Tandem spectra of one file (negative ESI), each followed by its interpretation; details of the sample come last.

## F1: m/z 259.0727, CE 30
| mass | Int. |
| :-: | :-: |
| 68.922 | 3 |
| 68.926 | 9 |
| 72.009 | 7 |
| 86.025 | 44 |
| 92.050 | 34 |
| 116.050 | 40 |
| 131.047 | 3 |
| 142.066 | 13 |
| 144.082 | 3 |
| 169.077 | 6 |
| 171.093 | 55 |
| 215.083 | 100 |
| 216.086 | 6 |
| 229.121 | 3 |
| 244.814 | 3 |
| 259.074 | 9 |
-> Tentatively O=C(O)C1Cc2c([nH]c3ccccc23)C(C(=O)O)N1 (C13H12N2O4, [M-H]-). Class: Harmala alkaloids. Estimated probability 0.64. Eluted at 5.3 min.
Chance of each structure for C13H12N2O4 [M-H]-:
64% O=C(O)C1Cc2c([nH]c3ccccc23)C(C(=O)O)N1
36% none of these
Peaks:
259.074 C13H11N2O4- (precursor)
215.083 C12H11N2O2-
171.093 C11H11N2-
169.077 C11H9N2-
142.066 C10H8N-
116.050 C8H6N-
92.050 C6H6N-
86.025 C3H4NO2-
72.009 C2H2NO2-

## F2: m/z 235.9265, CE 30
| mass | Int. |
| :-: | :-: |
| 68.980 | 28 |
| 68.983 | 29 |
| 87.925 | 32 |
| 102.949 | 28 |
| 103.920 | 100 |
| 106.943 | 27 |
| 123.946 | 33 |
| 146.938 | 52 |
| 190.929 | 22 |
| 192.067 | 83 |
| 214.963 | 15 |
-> Reads as inorganic or metal-containing ion. Estimated probability 0.80. Eluted at 4.3 min.

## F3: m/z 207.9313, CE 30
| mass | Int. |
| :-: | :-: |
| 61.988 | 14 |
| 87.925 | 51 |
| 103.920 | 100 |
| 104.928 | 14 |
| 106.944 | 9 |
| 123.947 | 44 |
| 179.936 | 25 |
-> Reads as inorganic or metal-containing ion. Estimated probability 0.80. Eluted at 4.1 min.

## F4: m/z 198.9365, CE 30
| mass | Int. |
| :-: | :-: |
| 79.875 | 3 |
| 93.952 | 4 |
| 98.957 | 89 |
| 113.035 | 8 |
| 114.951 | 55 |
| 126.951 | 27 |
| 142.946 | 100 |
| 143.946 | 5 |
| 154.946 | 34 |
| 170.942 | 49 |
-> Reads as inorganic or metal-containing ion. Estimated probability 0.80. Eluted at 4.0 min.

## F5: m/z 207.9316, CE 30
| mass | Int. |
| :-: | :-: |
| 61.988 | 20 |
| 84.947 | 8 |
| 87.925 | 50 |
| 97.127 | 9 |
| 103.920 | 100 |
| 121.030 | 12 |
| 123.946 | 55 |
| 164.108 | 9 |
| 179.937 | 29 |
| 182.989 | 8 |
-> Reads as inorganic or metal-containing ion. Estimated probability 0.80. Eluted at 5.1 min.

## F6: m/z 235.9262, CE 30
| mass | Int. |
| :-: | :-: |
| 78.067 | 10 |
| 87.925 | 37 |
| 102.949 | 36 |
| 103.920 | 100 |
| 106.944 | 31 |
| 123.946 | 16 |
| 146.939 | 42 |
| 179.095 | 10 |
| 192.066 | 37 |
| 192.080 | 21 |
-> Reads as inorganic or metal-containing ion. Estimated probability 0.80. Eluted at 4.1 min.

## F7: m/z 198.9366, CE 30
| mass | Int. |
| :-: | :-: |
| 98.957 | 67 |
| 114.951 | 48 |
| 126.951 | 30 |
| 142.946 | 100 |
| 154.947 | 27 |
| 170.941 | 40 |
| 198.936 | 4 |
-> Reads as inorganic or metal-containing ion. Estimated probability 0.80. Eluted at 3.8 min.

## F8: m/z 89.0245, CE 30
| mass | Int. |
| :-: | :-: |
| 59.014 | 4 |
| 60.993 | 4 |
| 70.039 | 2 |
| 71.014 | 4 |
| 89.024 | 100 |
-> [M-H]- of C3H6O3; a weak lead is Glyceraldehyde, O=CC(O)CO or something close to it. Estimated probability 0.52. Eluted at 4.6 min.
Chance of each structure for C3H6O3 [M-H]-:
48% Glyceraldehyde, O=CC(O)CO
7% 2-hydroperoxypropanal, CC(C=O)OO
4% 3-methyloxirane-2,2-diol, CC1OC1(O)O
41% none of these
Peaks:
89.024 C3H5O3- (precursor)
71.014 C3H3O2-
60.993 CHO3-
59.014 C2H3O2-

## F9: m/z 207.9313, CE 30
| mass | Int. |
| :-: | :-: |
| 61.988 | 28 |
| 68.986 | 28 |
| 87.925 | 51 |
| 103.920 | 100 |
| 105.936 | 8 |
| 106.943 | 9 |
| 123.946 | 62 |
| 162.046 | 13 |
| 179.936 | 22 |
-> Reads as inorganic or metal-containing ion. Estimated probability 0.80. Eluted at 3.8 min.

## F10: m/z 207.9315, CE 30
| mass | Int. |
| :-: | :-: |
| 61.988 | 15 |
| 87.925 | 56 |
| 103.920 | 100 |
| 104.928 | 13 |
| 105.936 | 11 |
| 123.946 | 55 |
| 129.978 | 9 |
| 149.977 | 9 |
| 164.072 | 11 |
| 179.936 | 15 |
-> Reads as inorganic or metal-containing ion. Estimated probability 0.80. Eluted at 4.3 min.

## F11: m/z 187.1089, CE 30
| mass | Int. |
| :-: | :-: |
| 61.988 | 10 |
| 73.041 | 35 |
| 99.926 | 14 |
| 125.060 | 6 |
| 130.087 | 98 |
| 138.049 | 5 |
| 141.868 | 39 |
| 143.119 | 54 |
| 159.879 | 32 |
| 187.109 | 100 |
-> [M-H]- of C8H16N2O3; a weak lead is Gly-Leu, CC(C)CC(NC(=O)CN)C(=O)O or something close to it. Class: Carboxylic acids and derivatives. Estimated probability 0.59. Eluted at 3.6 min.
Chance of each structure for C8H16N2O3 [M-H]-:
59% Gly-Leu, CC(C)CC(NC(=O)CN)C(=O)O
9% Gly-Ile, CCC(C)C(NC(=O)CN)C(=O)O
32% none of these
Peaks:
187.109 C8H15N2O3- (precursor)
143.119 C7H15N2O-
130.087 C6H12NO2-
125.060 C7H9O2-
73.041 C2H5N2O-

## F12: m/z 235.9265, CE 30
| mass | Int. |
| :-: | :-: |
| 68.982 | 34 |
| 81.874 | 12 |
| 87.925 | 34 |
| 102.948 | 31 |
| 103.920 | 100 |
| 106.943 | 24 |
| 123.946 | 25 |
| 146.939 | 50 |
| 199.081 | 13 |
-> Reads as inorganic or metal-containing ion. Estimated probability 0.80. Eluted at 5.1 min.

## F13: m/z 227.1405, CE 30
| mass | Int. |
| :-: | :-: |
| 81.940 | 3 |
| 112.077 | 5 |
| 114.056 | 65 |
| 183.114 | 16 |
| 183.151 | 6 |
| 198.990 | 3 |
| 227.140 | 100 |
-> [M-H]- of C11H20N2O3; probably Leucylproline, CC(C)CC(N)C(=O)N1CCCC1C(=O)O or a near isomer. Class: Carboxylic acids and derivatives. Estimated probability 0.73. Eluted at 4.1 min.
Chance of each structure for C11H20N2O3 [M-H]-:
73% Leucylproline, CC(C)CC(N)C(=O)N1CCCC1C(=O)O
8% H-Ile-Pro-OH, CCC(C)C(N)C(=O)N1CCCC1C(=O)O
19% none of these
Peaks:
227.140 C11H19N2O3- (precursor)
183.151 C10H19N2O-
183.114 C9H15N2O2-
114.056 C5H8NO2-
112.077 C6H10NO-

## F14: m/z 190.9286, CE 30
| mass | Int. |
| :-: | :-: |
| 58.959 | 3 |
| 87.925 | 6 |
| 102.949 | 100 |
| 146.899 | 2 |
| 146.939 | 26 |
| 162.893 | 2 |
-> Reads as inorganic or metal-containing ion. Estimated probability 0.80. Eluted at 3.6 min.

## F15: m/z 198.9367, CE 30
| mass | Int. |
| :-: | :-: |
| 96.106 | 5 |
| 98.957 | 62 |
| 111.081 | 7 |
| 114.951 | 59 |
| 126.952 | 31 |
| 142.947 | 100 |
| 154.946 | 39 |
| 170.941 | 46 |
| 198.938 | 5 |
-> Reads as inorganic or metal-containing ion. Estimated probability 0.80. Eluted at 4.6 min.

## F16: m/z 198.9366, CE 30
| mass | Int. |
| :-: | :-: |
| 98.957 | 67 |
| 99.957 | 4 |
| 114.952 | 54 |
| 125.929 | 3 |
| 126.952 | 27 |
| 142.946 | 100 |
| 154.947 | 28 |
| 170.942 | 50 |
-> Reads as inorganic or metal-containing ion. Estimated probability 0.80. Eluted at 5.1 min.

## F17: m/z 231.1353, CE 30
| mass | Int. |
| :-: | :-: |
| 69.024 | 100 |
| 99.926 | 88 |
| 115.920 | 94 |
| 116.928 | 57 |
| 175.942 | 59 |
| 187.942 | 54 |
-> The ion is C10H19N2O4-. A better scan would help confirm this. Some main peaks are unassigned, so the spectrum may be mixed. Eluted at 3.9 min.

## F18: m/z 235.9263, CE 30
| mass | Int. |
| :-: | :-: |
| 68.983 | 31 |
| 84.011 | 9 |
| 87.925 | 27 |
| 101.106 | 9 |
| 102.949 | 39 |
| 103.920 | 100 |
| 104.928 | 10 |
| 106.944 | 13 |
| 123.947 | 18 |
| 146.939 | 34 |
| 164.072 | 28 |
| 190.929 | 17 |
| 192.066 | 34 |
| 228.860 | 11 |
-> Reads as inorganic or metal-containing ion. Estimated probability 0.80. Eluted at 3.6 min.

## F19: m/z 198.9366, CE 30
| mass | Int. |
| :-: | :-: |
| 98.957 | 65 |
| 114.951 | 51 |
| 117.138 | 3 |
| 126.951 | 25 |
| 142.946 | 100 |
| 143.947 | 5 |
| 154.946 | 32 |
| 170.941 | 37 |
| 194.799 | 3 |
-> Reads as inorganic or metal-containing ion. Estimated probability 0.80. Eluted at 4.3 min.

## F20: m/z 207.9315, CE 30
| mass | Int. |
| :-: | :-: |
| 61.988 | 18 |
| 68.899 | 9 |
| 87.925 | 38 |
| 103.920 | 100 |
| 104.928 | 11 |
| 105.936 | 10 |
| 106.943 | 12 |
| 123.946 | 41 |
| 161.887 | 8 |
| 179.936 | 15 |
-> Reads as inorganic or metal-containing ion. Estimated probability 0.80. Eluted at 4.6 min.

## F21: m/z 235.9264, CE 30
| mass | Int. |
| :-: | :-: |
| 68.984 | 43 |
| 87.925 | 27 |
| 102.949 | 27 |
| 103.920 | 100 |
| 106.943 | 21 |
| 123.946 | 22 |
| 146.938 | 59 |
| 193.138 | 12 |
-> Reads as inorganic or metal-containing ion. Estimated probability 0.80. Eluted at 5.4 min.

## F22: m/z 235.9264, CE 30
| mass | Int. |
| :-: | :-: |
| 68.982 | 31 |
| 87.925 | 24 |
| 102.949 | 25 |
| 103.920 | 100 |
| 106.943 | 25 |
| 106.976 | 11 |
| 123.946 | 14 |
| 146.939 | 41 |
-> Reads as inorganic or metal-containing ion. Estimated probability 0.80. Eluted at 4.9 min.

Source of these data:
MS platform: Thermo Scientific Q Exactive Plus
